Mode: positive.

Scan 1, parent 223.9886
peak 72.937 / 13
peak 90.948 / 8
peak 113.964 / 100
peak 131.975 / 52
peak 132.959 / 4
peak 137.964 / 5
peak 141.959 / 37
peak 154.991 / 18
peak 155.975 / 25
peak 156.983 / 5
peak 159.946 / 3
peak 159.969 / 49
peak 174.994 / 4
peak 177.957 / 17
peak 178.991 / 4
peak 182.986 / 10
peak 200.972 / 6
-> Reads as inorganic or metal-containing ion. RT 7.9 min.

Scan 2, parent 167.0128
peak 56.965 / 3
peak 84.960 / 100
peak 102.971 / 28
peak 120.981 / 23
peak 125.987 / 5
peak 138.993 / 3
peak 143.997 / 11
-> Reads as inorganic or metal-containing ion. RT 3.5 min.

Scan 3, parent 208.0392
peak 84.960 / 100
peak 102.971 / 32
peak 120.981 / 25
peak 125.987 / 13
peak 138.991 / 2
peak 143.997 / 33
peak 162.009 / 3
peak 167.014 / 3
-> Probably not a sample metabolite as such: calcium adduct ion, CaC7H10N3O2+. RT 4.2 min.

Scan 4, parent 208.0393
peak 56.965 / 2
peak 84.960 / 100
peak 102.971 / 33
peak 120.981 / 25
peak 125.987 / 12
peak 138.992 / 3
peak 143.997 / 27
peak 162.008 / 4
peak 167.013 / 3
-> Probably not a sample metabolite as such: calcium adduct ion, CaC7H10N3O2+. RT 3.2 min.

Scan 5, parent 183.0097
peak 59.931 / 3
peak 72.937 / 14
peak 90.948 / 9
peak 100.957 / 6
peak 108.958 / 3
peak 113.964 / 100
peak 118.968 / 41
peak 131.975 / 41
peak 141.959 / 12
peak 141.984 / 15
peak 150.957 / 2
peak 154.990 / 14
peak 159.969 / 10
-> Reads as inorganic or metal-containing ion. RT 7.9 min.

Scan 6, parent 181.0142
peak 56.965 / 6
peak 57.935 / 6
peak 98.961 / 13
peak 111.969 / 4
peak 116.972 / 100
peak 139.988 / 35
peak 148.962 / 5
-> Reads as inorganic or metal-containing ion. RT 7.9 min.

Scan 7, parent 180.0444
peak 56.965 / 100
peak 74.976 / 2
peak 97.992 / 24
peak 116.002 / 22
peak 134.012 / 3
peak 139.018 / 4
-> Probably not a sample metabolite as such: calcium adduct ion, CaC6H10N3O+. RT 3.4 min.

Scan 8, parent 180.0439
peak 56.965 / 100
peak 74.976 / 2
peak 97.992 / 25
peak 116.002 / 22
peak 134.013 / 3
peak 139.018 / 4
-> Probably not a sample metabolite as such: calcium adduct ion, CaC6H10N3O+. RT 4.1 min.

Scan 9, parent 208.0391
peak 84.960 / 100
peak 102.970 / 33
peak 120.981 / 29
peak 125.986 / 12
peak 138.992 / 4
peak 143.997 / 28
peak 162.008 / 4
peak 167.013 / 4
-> Probably not a sample metabolite as such: calcium adduct ion, CaC7H10N3O2+. RT 2.8 min.

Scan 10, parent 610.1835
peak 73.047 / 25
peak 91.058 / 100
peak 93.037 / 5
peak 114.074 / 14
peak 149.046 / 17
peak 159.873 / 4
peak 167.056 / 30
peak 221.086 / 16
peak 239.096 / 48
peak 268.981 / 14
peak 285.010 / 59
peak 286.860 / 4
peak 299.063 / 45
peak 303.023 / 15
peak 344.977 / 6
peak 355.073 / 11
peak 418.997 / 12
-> Reads as siloxane background ion. RT 6.8 min.

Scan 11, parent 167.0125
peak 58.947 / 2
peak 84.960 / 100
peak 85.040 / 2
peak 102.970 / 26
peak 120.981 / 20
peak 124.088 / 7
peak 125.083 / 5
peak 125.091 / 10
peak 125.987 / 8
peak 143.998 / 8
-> Reads as inorganic or metal-containing ion. RT 4.6 min.

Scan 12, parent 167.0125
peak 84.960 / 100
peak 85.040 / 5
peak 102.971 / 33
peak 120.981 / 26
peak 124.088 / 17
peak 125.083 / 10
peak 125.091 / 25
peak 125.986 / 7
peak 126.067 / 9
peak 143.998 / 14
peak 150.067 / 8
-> Reads as inorganic or metal-containing ion. RT 4.9 min.

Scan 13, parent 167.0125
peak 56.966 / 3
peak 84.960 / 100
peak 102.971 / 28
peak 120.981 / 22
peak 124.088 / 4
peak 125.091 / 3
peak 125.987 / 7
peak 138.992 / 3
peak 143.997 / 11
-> Reads as inorganic or metal-containing ion. RT 4.2 min.

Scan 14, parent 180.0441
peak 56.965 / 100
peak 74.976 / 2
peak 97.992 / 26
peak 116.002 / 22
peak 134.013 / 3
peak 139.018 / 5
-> Probably not a sample metabolite as such: calcium adduct ion, CaC6H10N3O+. RT 4.6 min.

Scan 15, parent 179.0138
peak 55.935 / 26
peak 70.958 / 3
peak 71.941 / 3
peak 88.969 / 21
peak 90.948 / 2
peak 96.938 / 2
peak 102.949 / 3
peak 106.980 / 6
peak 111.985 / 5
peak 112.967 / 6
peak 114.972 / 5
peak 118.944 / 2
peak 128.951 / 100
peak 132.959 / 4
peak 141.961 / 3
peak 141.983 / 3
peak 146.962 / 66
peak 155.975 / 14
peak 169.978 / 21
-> Reads as inorganic or metal-containing ion. RT 7.9 min.

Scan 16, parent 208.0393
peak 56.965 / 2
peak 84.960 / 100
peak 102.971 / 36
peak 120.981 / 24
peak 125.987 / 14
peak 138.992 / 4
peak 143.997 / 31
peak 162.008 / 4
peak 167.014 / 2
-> Probably not a sample metabolite as such: calcium adduct ion, CaC7H10N3O2+. RT 3.6 min.

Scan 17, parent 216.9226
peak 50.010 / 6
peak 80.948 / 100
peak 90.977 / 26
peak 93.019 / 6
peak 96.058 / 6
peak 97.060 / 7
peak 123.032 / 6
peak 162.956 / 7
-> Probably not a sample metabolite as such: salt cluster ion, C2H2O4ClNa4+. A better scan would help confirm this. RT 6.1 min.

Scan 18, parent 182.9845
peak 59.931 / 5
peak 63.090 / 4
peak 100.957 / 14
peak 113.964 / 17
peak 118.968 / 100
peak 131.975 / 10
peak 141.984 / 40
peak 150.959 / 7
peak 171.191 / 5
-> Reads as inorganic or metal-containing ion. RT 5.4 min.

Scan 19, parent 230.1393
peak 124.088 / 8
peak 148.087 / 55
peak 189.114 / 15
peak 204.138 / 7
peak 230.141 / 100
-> Best ion formula, uncertain: C12H16N5+. RT 5.8 min.
Annotated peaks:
230.141: precursor
204.138: C11H16N4+•
189.114: C10H13N4+ loss of C2H3N
148.087: C8H10N3+ loss of C4H6N2

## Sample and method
Mass spectrometer: Q Exactive
Method: Q Exactive
Run type: blank
Title: ThermoFisher vial caps septum contaminants
MassIVE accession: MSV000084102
